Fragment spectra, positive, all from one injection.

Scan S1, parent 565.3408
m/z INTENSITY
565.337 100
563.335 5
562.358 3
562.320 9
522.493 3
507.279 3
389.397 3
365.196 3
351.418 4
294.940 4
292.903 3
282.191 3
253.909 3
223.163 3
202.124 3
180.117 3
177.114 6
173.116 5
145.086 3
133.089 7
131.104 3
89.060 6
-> No confident match or formula. Eluted at 4.4 min.

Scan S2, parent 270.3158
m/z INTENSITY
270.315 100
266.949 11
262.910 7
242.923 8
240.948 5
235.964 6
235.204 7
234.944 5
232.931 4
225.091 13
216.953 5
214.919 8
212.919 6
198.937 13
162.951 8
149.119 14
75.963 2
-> Best ion formula, uncertain: C18H40N+. Eluted at 6.1 min.

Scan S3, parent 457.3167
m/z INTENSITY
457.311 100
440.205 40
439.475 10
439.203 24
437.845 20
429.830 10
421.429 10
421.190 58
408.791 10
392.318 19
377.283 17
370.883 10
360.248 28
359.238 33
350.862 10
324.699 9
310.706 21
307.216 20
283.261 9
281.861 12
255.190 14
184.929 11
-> Composition C23H46NaO7+; not identified further. This ion alone may not settle the call. Some main peaks are unassigned, so the spectrum may be mixed. Eluted at 6.9 min.

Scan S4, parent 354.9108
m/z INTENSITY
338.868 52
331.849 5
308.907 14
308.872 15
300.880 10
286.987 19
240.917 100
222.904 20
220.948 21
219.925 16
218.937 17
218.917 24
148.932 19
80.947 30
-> Losses from the precursor: CH2O2 to 308.907, 3 H2O to 300.880. Eluted at 9.4 min.

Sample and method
Organism: Homo sapiens
MS platform: maXis
Extract: ethanol-water 1:1
Clinical group: healthy
Method: C18 reverse phase, ESI positive, maXis
Material: facial skin swab
Project: Shiseido skin samples
Accession: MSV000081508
